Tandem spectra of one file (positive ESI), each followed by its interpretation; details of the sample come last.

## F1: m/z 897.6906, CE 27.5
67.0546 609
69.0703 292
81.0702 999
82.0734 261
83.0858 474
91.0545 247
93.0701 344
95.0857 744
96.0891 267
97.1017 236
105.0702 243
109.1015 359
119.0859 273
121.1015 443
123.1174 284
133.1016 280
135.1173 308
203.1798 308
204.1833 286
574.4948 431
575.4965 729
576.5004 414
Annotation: Tentative composition C57H94NaO6+. The spectrum may be mixed. It comes off at 19.6 min.
Assigned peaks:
- m/z 67.0546 C5H7+
- m/z 69.0703 C5H9+
- m/z 81.0702 C6H9+
- m/z 83.0858 C6H11+
- m/z 91.0545 C7H7+
- m/z 93.0701 C7H9+
- m/z 95.0857 C7H11+
- m/z 97.1017 C7H13+
- m/z 105.0702 C8H9+
- m/z 109.1015 C8H13+
- m/z 119.0859 C9H11+
- m/z 121.1015 C9H13+
- m/z 123.1174 C9H15+
- m/z 133.1016 C10H13+
- m/z 135.1173 C10H15+
- m/z 203.1798 C15H23+

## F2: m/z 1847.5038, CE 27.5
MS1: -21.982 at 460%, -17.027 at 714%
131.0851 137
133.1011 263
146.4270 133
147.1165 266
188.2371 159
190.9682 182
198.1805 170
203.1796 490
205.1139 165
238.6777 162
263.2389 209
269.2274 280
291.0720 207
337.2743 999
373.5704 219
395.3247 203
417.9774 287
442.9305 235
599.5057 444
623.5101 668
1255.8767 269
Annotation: Tentative composition C120H200NO12+. This ion alone may not settle the call. Some main peaks are unassigned, so the spectrum may be mixed. It comes off at 19.6 min.

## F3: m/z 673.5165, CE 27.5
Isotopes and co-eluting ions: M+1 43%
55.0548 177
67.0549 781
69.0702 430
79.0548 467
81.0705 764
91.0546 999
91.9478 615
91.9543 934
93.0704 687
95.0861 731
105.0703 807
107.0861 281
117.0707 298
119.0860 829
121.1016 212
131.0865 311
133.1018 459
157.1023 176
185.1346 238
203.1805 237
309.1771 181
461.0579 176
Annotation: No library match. Formula: undetermined. Low-mass fragments fit 157.1023 C12H13+, 133.1018 C10H13+, 131.0865 C10H11+, 121.1016 C9H13+, 119.0860 C9H11+, 117.0707 C9H9+, 107.0861 C8H11+, 105.0703 C8H9+, 95.0861 C7H11+, 93.0704 C7H9+, 91.0546 C7H7+, 81.0705 C6H9+, 79.0548 C6H7+, 69.0702 C5H9+, 67.0549 C5H7+, 55.0548 C4H7+. Commonly read as 91.0546 (benzyl or tropylium), though other structures fit. It comes off at 19.7 min.

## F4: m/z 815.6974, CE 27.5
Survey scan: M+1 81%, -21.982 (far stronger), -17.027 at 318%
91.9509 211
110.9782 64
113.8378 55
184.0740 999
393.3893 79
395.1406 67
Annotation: Likely formula C47H95N2O6P ([M+H]+, ion C47H96N2O6P+). It comes off at 19.7 min.
Assigned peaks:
- m/z 184.0740 C5H15NO4P+

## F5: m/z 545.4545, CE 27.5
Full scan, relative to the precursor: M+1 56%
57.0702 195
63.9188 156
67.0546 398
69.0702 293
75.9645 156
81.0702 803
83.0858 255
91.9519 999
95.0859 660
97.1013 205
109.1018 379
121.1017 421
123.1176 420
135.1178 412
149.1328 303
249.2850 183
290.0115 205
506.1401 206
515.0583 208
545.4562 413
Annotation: Composition C33H62NaO4+; not identified further. This ion alone may not settle the call. It comes off at 19.7 min.
Assigned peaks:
- m/z 57.0702 C4H9+
- m/z 67.0546 C5H7+
- m/z 69.0702 C5H9+
- m/z 81.0702 C6H9+
- m/z 83.0858 C6H11+
- m/z 95.0859 C7H11+
- m/z 97.1013 C7H13+
- m/z 109.1018 C8H13+
- m/z 121.1017 C9H13+
- m/z 123.1176 C9H15+
- m/z 135.1178 C10H15+
- m/z 149.1328 C11H17+
- m/z 545.4562 C33H62NaO4+ precursor

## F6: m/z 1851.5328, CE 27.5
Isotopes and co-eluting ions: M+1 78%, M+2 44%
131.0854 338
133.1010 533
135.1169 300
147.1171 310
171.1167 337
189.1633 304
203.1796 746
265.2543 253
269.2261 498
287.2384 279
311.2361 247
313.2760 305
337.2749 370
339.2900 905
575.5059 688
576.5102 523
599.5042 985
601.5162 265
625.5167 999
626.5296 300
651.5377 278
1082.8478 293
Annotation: Tentative composition C120H204NO12+. This ion alone may not settle the call. It comes off at 20.0 min.
Assigned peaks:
- m/z 131.0854 C10H11+
- m/z 133.1010 C10H13+
- m/z 135.1169 C10H15+
- m/z 147.1171 C11H15+
- m/z 171.1167 C13H15+
- m/z 189.1633 C14H21+
- m/z 203.1796 C15H23+
- m/z 265.2543 C18H33O+
- m/z 269.2261 C20H29+
- m/z 287.2384 C20H31O+
- m/z 311.2361 C22H31O+
- m/z 313.2760 C19H37O3+
- m/z 337.2749 C21H37O3+
- m/z 339.2900 C21H39O3+

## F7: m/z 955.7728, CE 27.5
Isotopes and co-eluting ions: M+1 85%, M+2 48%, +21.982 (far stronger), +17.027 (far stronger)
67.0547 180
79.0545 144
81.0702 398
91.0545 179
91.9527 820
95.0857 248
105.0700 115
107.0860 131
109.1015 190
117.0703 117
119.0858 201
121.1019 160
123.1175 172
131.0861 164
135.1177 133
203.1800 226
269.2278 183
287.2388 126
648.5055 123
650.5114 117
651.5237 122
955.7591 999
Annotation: Tentative composition C63H103O6+. This ion alone may not settle the call. It comes off at 20.0 min.
Assigned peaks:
- m/z 67.0547 C5H7+
- m/z 79.0545 C6H7+
- m/z 81.0702 C6H9+
- m/z 91.0545 C7H7+
- m/z 95.0857 C7H11+
- m/z 105.0700 C8H9+
- m/z 107.0860 C8H11+
- m/z 109.1015 C8H13+
- m/z 117.0703 C9H9+
- m/z 119.0858 C9H11+
- m/z 121.1019 C9H13+
- m/z 123.1175 C9H15+
- m/z 131.0861 C10H11+
- m/z 135.1177 C10H15+
- m/z 203.1800 C15H23+
- m/z 269.2278 C20H29+
- m/z 287.2388 C20H31O+

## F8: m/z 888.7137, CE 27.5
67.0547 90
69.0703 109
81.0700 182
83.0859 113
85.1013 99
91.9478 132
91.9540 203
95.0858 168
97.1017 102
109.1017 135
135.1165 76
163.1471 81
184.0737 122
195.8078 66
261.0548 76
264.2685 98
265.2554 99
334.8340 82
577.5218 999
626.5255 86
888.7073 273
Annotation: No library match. Formula: undetermined. Low-mass fragments fit 109.1017 C8H13+, 97.1017 C7H13+, 95.0858 C7H11+, 85.1013 C6H13+, 83.0859 C6H11+, 81.0700 C6H9+, 69.0703 C5H9+, 67.0547 C5H7+. It comes off at 20.0 min.

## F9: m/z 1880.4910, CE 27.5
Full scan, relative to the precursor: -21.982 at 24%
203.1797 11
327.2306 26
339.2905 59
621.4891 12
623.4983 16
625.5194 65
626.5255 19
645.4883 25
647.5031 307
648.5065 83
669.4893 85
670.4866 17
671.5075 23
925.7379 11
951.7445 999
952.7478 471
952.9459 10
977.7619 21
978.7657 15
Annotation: Tentative composition C122H200NaO12+. This ion alone may not settle the call. Some main peaks are unassigned, so the spectrum may be mixed. It comes off at 20.0 min.

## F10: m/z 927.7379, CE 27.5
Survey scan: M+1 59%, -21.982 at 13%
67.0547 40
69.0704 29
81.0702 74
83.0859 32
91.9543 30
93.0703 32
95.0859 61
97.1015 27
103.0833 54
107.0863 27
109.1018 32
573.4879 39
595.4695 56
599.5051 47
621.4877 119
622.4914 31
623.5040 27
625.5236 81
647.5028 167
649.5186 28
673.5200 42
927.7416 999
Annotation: Tentative composition C59H100NaO6+. It comes off at 20.1 min.
Assigned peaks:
- m/z 67.0547 C5H7+
- m/z 69.0704 C5H9+
- m/z 81.0702 C6H9+
- m/z 83.0859 C6H11+
- m/z 93.0703 C7H9+
- m/z 95.0859 C7H11+
- m/z 97.1015 C7H13+
- m/z 107.0863 C8H11+
- m/z 109.1018 C8H13+
- m/z 927.7416 C59H100NaO6+ precursor

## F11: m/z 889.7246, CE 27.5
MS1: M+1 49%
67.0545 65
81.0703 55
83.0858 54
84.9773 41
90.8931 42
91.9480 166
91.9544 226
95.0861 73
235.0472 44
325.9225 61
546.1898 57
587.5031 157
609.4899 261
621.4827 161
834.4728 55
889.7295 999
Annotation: Tentative composition C56H98NaO6+. It comes off at 20.1 min.
Assigned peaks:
- m/z 67.0545 C5H7+
- m/z 81.0703 C6H9+
- m/z 83.0858 C6H11+
- m/z 95.0861 C7H11+
- m/z 621.4827 C39H66NaO4+
- m/z 889.7295 C56H98NaO6+ precursor

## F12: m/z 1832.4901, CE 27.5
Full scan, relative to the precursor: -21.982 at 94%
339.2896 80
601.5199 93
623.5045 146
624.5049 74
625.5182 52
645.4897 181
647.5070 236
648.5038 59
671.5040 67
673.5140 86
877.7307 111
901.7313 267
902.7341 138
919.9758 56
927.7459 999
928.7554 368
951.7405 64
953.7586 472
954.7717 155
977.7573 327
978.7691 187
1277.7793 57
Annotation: Composition C118H200NaO12+; not identified further. This ion alone may not settle the call. Some main peaks are unassigned, so the spectrum may be mixed. It comes off at 20.3 min.

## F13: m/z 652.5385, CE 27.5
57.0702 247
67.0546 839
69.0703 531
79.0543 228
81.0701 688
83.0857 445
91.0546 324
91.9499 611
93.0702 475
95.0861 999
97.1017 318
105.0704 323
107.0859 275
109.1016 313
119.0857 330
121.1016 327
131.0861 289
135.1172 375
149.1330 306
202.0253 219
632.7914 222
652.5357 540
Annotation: Tentative composition C43H71O4+. It comes off at 20.4 min.

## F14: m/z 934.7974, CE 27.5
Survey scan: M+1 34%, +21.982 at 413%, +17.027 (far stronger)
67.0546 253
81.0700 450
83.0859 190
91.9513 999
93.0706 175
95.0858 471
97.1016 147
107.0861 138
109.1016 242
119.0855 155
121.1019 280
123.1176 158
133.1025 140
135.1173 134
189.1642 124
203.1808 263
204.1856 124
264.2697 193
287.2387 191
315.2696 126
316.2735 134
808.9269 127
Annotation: Composition C61H105O6+; not identified further. Class: Glycerolipids. The selected precursor is its M+1 isotope peak. It comes off at 20.7 min.

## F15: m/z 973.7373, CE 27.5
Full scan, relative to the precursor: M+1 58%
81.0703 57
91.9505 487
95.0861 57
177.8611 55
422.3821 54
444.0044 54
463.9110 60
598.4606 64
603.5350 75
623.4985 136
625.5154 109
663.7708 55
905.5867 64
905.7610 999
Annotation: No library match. Formula: undetermined. Low-mass fragments fit 95.0861 C7H11+, 81.0703 C6H9+. It comes off at 20.9 min.

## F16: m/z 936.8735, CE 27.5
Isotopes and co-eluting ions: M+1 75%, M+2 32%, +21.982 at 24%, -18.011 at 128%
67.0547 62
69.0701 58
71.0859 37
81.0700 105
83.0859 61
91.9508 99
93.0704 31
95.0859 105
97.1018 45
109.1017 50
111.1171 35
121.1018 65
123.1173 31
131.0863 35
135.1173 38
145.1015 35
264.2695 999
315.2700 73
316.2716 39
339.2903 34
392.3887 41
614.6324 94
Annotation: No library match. Formula: undetermined. Low-mass fragments fit 121.1018 C9H13+, 109.1017 C8H13+, 95.0859 C7H11+, 83.0859 C6H11+, 81.0700 C6H9+, 69.0701 C5H9+, 67.0547 C5H7+. It comes off at 20.9 min.

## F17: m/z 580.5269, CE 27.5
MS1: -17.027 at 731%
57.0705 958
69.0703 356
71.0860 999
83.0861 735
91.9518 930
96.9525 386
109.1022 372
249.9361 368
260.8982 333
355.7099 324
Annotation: Tentative composition C36H70NO4+. This ion alone may not settle the call. It comes off at 20.9 min.
Assigned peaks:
- m/z 57.0705 C4H9+
- m/z 69.0703 C5H9+
- m/z 71.0860 C5H11+
- m/z 83.0861 C6H11+
- m/z 109.1022 C8H13+

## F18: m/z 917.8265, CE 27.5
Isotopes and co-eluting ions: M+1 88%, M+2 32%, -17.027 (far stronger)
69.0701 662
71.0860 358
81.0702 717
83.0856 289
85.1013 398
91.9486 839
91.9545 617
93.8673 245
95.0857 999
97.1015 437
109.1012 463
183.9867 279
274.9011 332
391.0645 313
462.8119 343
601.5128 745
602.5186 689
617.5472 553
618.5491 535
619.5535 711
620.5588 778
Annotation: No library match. Formula: undetermined. Low-mass fragments fit 97.1015 C7H13+, 95.0857 C7H11+, 85.1013 C6H13+, 83.0856 C6H11+, 81.0702 C6H9+, 71.0860 C5H11+, 69.0701 C5H9+. It comes off at 21.0 min.

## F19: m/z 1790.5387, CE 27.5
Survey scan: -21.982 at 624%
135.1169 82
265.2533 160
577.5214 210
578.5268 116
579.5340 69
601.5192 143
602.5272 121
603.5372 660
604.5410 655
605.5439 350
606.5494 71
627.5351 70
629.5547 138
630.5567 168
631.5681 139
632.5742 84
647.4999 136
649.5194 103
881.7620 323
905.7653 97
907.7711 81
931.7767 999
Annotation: Tentative composition C116H205O12+. This ion alone may not settle the call. Some main peaks are unassigned, so the spectrum may be mixed. It comes off at 21.1 min.

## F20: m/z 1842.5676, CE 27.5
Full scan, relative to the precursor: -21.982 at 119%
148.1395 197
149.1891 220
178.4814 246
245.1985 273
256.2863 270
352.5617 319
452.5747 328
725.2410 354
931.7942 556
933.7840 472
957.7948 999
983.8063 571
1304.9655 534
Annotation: Tentative composition C120H209O12+. This ion alone may not settle the call. Some main peaks are unassigned, so the spectrum may be mixed. It comes off at 21.1 min.

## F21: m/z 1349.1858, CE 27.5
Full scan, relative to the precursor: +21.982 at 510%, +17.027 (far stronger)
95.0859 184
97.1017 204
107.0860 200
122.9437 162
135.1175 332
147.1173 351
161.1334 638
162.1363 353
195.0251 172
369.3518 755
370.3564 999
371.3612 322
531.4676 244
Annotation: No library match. Formula: undetermined. Low-mass fragments fit 161.1334 C12H17+, 147.1173 C11H15+, 135.1175 C10H15+, 107.0860 C8H11+, 97.1017 C7H13+, 95.0859 C7H11+. It comes off at 21.3 min.

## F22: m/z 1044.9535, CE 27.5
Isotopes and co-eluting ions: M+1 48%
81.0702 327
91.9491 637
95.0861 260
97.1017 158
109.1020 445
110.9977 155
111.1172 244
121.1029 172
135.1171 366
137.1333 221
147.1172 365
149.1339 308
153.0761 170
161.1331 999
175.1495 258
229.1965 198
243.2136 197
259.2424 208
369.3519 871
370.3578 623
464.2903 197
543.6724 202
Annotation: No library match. Formula: undetermined. Low-mass fragments fit 161.1331 C12H17+, 149.1339 C11H17+, 147.1172 C11H15+, 137.1333 C10H17+, 135.1171 C10H15+, 121.1029 C9H13+, 111.1172 C8H15+, 109.1020 C8H13+, 97.1017 C7H13+, 95.0861 C7H11+, 81.0702 C6H9+. It comes off at 21.5 min.

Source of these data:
Species: Mus musculus
Acquired on: Thermo Q Exactive Orbitrap
Sample metadata: treatment: dimethyl fumarate; medium: high-fat diet; material: blood plasma; diet: HFD
Data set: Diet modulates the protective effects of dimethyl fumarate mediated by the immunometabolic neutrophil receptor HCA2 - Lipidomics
